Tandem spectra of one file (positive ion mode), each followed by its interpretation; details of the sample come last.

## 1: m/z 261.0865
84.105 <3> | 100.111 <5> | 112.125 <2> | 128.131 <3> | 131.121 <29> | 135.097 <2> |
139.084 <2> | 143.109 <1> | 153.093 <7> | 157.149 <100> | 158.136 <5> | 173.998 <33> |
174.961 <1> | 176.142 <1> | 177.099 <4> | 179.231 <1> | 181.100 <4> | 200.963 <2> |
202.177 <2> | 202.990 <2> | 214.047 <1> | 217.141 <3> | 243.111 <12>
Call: Ion formula C8H18N2NaO4S+; adduct and structure open. A better scan would help confirm this. Much of the strong signal is not assigned to this ion. Retention time: 1.8 min.

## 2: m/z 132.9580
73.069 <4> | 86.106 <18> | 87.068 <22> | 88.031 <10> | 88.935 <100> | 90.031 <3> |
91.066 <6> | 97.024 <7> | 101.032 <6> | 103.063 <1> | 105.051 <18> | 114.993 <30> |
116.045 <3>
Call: Reads as inorganic or metal-containing ion. A better scan would help confirm this. Confidence 0.68. Retention time: 6.4 min.

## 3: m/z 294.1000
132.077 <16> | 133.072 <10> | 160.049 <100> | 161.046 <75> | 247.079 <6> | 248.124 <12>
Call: Tentative composition C10H17N2O8+. The selected precursor is its M+1 isotope peak. Confidence 0.54. Retention time: 2.0 min.

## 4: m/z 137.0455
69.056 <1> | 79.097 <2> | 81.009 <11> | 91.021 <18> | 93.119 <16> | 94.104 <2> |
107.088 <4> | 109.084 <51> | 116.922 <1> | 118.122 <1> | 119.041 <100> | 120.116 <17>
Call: Tentative composition C5H5N4O+. A better scan would help confirm this. Much of the strong signal is not assigned to this ion. Retention time: 3.8 min.

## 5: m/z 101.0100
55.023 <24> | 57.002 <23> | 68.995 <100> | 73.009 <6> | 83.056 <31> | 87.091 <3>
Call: Reads as inorganic or metal-containing ion. A better scan would help confirm this. Confidence 0.78. Retention time: 1.5 min.

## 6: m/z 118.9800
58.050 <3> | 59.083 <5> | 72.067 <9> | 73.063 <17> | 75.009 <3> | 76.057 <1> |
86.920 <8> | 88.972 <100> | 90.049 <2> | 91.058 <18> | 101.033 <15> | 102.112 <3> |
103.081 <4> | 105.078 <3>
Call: Reads as inorganic or metal-containing ion. A better scan would help confirm this. Confidence 0.78. Retention time: 7.8 min.

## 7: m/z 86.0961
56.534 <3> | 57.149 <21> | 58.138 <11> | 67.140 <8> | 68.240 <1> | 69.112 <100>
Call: Tentative composition C5H12N+. A better scan would help confirm this. Much of the strong signal is not assigned to this ion. Retention time: 4.6 min.

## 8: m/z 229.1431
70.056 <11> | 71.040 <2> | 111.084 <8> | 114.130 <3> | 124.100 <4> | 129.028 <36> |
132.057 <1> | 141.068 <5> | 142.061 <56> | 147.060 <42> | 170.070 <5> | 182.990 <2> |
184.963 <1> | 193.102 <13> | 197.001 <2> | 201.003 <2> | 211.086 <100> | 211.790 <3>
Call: Ion formula C12H21O4+; adduct and structure open. A better scan would help confirm this. Much of the strong signal is not assigned to this ion. Retention time: 3.9 min.

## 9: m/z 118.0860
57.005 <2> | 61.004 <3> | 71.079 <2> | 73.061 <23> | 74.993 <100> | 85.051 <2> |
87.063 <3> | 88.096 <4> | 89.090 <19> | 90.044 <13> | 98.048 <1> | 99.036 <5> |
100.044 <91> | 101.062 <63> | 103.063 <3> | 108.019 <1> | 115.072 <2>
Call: Tentative composition C5H12NO2+. Much of the strong signal is not assigned to this ion. Retention time: 5.6 min.

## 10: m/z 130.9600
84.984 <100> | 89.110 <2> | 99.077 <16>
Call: Reads as inorganic or metal-containing ion. A better scan would help confirm this. Confidence 0.78. Retention time: 1.7 min.

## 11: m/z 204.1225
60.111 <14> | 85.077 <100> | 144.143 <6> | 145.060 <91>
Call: Tentative composition C9H18NO4+. A better scan would help confirm this. Much of the strong signal is not assigned to this ion. Retention time: 2.0 min.

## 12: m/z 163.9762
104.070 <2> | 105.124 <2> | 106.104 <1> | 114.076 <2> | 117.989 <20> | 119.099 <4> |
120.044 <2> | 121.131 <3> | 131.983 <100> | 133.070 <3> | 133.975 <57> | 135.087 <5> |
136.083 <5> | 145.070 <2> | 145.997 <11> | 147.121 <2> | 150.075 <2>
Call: Reads as inorganic or metal-containing ion. A better scan would help confirm this. Confidence 0.75. Retention time: 7.6 min.

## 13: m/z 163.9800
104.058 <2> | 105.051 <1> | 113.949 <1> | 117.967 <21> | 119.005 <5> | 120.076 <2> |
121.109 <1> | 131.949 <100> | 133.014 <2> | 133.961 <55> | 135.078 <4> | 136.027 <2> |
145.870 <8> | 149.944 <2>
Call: Reads as inorganic or metal-containing ion. A better scan would help confirm this. Confidence 0.78. Retention time: 1.2 min.

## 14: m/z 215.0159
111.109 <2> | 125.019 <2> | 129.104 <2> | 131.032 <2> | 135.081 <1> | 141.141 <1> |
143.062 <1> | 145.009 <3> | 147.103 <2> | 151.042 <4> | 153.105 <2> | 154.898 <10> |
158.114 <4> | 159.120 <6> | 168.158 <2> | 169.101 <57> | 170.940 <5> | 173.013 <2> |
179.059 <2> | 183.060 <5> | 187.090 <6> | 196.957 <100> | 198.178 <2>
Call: Ion formula C6H8NaO7+; adduct and structure open. A better scan would help confirm this. Much of the strong signal is not assigned to this ion. Retention time: 3.7 min.

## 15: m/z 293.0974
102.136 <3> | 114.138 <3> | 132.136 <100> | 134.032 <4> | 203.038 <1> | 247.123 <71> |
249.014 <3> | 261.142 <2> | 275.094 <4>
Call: Tentative composition C10H17N2O8+. Another ion of the same compound would help confirm this. Much of the strong signal is not assigned to this ion. Retention time: 4.0 min.

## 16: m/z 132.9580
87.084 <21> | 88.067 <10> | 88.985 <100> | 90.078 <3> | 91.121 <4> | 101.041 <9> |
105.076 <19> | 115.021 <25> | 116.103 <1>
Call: Reads as inorganic or metal-containing ion. A better scan would help confirm this. Confidence 0.67. Retention time: 6.9 min.

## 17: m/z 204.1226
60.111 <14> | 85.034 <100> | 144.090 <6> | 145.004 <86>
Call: Tentative composition C9H18NO4+. A better scan would help confirm this. Much of the strong signal is not assigned to this ion. Retention time: 2.7 min.

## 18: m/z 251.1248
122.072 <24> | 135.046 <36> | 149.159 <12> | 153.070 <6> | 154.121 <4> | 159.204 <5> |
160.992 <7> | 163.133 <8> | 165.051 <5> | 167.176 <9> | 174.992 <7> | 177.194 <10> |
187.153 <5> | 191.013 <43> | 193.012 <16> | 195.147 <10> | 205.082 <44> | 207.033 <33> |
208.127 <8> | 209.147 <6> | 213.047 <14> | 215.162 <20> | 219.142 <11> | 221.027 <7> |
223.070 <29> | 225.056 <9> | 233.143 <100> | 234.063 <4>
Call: Precursor loses C2H6O to 205.082. Tentative composition C12H20NaO4+. Another ion of the same compound would help confirm this. Much of the strong signal is not assigned to this ion. Retention time: 3.1 min.

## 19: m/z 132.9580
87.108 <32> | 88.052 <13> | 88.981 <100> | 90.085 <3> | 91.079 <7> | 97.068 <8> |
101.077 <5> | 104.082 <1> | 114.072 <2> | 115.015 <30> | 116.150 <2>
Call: Reads as inorganic or metal-containing ion. A better scan would help confirm this. Confidence 0.57. Retention time: 5.8 min.

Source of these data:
Organism or sample type: Homo sapiens
MS platform: LTQ Orbitrap Velos (Thermo Scientific)
Material: maternal plasma
Data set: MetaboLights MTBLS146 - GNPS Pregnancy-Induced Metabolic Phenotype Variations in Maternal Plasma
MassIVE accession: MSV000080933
